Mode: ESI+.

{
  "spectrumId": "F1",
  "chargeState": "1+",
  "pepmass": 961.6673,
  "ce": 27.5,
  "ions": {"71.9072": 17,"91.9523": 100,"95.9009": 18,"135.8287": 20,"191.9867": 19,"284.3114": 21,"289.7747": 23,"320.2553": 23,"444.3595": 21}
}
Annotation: The ion is C61H94KO6+. This ion alone may not settle the call. Some main peaks are unassigned, so the spectrum may be mixed. Retention 1095 s.

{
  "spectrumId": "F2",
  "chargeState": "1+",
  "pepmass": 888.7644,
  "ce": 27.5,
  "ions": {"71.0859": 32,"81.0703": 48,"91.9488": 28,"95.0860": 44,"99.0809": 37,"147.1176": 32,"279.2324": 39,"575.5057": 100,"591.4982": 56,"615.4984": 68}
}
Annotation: Ion formula probably C55H102NO7+. Retention 1096 s.

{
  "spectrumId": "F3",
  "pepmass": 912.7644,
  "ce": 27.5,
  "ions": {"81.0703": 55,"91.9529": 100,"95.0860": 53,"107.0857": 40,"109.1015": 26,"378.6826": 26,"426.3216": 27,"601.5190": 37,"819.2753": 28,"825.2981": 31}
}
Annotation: The ion is C57H102NO7+. Likely class: Glycerolipids. This ion alone may not settle the call. Confidence 0.90. Retention 1096 s.

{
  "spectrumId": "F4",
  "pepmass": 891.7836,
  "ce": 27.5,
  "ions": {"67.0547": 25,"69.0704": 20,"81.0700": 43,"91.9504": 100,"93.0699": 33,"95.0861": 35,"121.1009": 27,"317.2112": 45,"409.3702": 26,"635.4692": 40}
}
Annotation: Small ions: 95.0861 C7H11+, 93.0699 C7H9+, 81.0700 C6H9+, 69.0704 C5H9+, 67.0547 C5H7+. The spectrum may be mixed. Retention 1096 s.

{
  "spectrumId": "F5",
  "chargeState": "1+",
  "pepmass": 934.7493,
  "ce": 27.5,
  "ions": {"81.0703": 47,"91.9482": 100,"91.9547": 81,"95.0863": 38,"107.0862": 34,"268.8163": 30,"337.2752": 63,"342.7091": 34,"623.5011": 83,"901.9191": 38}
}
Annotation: Ion formula probably C57H101NNaO7+. This ion alone may not settle the call. Confidence 0.83. Retention 1096 s.

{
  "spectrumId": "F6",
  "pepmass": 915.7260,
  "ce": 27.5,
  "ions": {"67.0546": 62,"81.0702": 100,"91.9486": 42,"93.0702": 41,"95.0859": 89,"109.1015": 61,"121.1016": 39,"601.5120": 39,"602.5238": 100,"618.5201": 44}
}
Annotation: The ion is C59H96NO6+. Likely class: Glycerolipids. The selected precursor is its M+1 isotope peak. Confidence 0.94. The spectrum may be mixed. Retention 1099 s.

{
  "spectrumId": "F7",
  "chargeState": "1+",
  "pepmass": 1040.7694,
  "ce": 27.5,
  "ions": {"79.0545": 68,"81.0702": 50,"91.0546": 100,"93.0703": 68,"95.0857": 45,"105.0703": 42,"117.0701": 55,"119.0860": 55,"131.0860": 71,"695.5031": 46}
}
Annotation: Fragment formulas: 131.0860 C10H11+, 91.0546 C7H7+. Ion formula probably C69H102NO6+. Likely class: Glycerolipids. Confidence 0.86. Retention 1099 s.

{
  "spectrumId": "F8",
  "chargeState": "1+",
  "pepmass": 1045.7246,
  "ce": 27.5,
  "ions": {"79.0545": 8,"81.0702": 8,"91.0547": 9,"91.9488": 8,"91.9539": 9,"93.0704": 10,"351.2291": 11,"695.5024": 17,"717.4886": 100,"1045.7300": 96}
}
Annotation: Ion formula probably C69H98NaO6+. Retention 1100 s.

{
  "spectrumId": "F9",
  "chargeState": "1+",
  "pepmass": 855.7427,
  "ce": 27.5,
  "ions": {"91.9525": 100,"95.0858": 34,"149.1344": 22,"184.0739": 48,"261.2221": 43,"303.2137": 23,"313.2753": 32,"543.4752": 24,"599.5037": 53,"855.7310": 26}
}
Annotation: Small ions: 95.0858 C7H11+. Retention 1100 s.

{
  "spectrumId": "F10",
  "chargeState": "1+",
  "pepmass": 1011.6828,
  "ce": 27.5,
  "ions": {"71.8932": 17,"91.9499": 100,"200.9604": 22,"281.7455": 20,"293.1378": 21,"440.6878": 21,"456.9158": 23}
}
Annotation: The ion is C65H96KO6+. This ion alone may not settle the call. Some main peaks are unassigned, so the spectrum may be mixed. Retention 1100 s.

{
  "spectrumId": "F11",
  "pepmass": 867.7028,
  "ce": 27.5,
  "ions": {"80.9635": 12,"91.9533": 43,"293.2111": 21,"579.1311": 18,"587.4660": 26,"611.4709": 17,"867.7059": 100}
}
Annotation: The ion is C53H96NaO7+. This ion alone may not settle the call. Retention 1102 s.

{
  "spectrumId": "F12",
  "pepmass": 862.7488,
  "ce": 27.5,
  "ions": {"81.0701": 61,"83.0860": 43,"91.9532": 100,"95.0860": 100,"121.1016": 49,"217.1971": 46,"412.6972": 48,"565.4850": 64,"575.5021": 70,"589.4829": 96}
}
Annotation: Fragment formulas: 589.4829 C37H65O5+, 575.5021 C37H67O4+, 95.0860 C7H11+. C53H100NO7+; most likely C53H96O7 as [M+NH4]+. No structure assigned. Likely class: Glycerolipids. Confidence 0.88. Retention 1102 s.

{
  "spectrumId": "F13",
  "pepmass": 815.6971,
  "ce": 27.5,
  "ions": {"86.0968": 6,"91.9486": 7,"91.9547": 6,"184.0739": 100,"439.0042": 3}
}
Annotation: Fragment formulas: 184.0739 C5H15NO4P+, 86.0968 C5H12N+. C47H96N2O6P+; most likely C47H95N2O6P as [M+H]+. No structure assigned. Confidence 0.88. The spectrum may be mixed. Retention 1104 s.

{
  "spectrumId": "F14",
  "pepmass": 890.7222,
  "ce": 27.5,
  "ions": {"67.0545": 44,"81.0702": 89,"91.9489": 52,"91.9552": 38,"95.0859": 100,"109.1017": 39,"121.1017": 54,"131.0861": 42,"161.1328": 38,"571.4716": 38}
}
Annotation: Main product ions: 121.1017 C9H13+, 95.0859 C7H11+, 81.0702 C6H9+, 67.0545 C5H7+. Ion formula probably C57H96NO6+. Confidence 0.78. The spectrum may be mixed. Retention 1104 s.

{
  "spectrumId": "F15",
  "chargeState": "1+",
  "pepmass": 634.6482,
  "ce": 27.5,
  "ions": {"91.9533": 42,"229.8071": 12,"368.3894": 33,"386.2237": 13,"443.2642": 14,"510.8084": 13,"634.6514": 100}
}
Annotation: Ion formula probably C42H84NO2+. Retention 1108 s.

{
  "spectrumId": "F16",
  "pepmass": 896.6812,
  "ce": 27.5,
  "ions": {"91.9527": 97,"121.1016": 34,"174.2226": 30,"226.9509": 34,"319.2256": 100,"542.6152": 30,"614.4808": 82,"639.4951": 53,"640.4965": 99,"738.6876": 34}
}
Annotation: Small ions: 121.1016 C9H13+. The spectrum may be mixed. Retention 1108 s.

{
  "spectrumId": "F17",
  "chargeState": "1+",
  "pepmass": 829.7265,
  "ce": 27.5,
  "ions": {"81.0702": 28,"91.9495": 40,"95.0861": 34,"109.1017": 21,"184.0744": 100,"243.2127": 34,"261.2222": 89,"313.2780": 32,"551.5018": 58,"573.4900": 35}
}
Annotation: Small ions: 109.1017 C8H13+, 95.0861 C7H11+, 81.0702 C6H9+. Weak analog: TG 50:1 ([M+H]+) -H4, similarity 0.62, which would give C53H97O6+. Retention 1109 s.

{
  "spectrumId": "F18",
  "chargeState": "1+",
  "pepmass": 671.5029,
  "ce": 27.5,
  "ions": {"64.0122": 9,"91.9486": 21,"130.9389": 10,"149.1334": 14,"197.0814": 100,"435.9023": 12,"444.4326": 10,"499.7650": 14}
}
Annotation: Small ions: 149.1334 C11H17+. Tentative formulas, best first: C45H67O4+ 0.16. Retention 1109 s.

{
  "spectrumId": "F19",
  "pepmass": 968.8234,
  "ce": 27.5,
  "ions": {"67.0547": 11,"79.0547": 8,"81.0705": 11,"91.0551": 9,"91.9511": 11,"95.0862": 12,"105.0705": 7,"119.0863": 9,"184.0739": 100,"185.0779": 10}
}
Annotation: Small ions: 119.0863 C9H11+, 105.0705 C8H9+, 95.0862 C7H11+, 91.0551 C7H7+, 81.0705 C6H9+, 79.0547 C6H7+, 67.0547 C5H7+. The spectrum may be mixed. Retention 1111 s.

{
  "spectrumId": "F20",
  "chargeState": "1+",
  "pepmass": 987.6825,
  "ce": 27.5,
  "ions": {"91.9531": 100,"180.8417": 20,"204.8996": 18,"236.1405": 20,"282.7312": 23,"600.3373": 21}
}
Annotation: Ion formula probably C63H96KO6+. This ion alone may not settle the call. Some main peaks are unassigned, so the spectrum may be mixed. Retention 1111 s.

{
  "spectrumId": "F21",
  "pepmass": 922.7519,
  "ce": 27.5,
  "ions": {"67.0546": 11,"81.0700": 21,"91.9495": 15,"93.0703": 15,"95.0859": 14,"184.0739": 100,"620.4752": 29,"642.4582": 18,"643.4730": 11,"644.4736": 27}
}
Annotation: Small ions: 95.0859 C7H11+, 93.0703 C7H9+, 81.0700 C6H9+, 67.0546 C5H7+. The spectrum may be mixed. Retention 1115 s.

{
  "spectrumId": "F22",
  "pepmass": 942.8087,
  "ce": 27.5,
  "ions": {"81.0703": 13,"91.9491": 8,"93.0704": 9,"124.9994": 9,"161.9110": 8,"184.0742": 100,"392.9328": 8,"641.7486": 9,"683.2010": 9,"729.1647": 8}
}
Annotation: Small ions: 93.0704 C7H9+, 81.0703 C6H9+. Retention 1115 s.

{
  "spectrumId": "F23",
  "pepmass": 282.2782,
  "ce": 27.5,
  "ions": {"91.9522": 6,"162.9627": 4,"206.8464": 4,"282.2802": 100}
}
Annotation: Ion formula probably C18H36NO+. Retention 1115 s.

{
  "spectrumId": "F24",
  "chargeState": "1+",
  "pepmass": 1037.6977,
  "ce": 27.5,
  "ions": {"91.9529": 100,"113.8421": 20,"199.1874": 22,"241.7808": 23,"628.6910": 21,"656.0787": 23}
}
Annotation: The ion is C67H98KO6+. This ion alone may not settle the call. Some main peaks are unassigned, so the spectrum may be mixed. Retention 1119 s.

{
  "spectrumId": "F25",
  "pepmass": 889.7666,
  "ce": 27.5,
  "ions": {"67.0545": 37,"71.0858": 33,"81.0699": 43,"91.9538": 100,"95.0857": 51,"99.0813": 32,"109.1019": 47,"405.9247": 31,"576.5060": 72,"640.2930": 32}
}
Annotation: The ion is C55H102NO7+. The selected precursor is its M+1 isotope peak. Retention 1119 s.

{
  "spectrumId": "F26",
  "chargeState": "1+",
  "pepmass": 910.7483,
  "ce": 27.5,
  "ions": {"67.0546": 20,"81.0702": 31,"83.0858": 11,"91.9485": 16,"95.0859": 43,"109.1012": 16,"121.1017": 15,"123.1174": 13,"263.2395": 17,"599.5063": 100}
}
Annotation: Ion formula probably C57H100NO7+. Retention 1121 s.

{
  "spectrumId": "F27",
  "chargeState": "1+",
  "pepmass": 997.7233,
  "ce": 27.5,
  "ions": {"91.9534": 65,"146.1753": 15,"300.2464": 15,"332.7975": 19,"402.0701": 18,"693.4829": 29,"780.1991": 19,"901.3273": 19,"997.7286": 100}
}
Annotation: Ion formula probably C65H98NaO6+. This ion alone may not settle the call. Retention 1121 s.

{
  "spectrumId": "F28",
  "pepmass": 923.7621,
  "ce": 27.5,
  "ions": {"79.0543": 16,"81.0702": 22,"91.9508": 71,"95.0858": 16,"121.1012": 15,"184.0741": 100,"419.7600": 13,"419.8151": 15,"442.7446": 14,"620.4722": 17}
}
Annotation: Small ions: 121.1012 C9H13+, 95.0858 C7H11+, 81.0702 C6H9+, 79.0543 C6H7+. The spectrum may be mixed. Retention 1121 s.

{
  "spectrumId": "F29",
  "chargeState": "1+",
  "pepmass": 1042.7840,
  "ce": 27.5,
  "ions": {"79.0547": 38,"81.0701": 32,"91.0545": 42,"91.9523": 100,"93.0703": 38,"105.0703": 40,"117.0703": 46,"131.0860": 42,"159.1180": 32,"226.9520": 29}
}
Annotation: Small ions: 159.1180 C12H15+, 131.0860 C10H11+, 117.0703 C9H9+, 105.0703 C8H9+, 93.0703 C7H9+, 91.0545 C7H7+, 81.0701 C6H9+, 79.0547 C6H7+. Retention 1123 s.

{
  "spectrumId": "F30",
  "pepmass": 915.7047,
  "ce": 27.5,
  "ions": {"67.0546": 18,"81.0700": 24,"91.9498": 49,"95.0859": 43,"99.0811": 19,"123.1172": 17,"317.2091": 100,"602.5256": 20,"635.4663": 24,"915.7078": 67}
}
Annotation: Ion formula probably C57H96NaO7+. The spectrum may be mixed. Retention 1123 s.

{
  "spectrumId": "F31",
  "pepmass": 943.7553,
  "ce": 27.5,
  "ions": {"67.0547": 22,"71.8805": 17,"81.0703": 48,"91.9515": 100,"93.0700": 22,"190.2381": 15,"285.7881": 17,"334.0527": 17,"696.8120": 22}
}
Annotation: Ion formula probably C61H100NO6+. The selected precursor is its M+1 isotope peak. Retention 1123 s.

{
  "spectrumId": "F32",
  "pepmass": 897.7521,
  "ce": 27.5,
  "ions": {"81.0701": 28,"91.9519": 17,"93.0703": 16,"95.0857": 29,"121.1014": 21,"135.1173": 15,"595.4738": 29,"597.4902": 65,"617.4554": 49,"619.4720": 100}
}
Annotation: The ion is C55H102NaO7+. Confidence 0.92. The spectrum may be mixed. Retention 1125 s.

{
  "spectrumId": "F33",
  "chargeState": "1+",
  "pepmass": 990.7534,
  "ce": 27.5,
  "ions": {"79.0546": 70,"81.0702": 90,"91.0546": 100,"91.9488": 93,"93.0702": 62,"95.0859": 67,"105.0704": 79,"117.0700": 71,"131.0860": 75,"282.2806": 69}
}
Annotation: Ion formula probably C65H100NO6+. Confidence 0.71. Retention 1125 s.

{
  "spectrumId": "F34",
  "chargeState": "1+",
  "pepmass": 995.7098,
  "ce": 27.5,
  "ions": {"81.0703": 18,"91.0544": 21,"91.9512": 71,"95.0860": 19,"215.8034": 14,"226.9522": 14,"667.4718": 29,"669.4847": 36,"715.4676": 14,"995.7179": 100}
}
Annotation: Ion formula probably C65H96NaO6+. This ion alone may not settle the call. Confidence 0.74. Retention 1126 s.

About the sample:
Organism: Mus musculus
Instrument: Thermo Q Exactive Orbitrap
Study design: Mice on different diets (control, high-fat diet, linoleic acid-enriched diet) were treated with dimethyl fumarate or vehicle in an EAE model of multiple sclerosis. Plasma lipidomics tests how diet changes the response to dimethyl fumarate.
Treatment: dimethyl fumarate
Material: blood plasma
Medium: control diet
Run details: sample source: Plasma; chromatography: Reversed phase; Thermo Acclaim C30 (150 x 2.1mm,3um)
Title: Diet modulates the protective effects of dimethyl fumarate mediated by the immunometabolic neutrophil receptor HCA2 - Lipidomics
